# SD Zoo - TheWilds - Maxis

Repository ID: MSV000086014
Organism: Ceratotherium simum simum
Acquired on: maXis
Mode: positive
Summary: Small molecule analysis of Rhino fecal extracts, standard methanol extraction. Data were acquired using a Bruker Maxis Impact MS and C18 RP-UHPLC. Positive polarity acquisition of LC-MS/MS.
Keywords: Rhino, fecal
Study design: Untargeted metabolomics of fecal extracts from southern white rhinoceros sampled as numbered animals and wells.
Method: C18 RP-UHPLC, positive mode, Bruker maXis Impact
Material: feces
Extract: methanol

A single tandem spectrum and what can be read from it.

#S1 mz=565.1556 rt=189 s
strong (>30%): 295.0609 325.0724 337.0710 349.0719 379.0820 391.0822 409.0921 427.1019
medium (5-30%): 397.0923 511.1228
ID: Ion formula C26H29O14+; adduct and structure open. This scan alone may not settle the call.
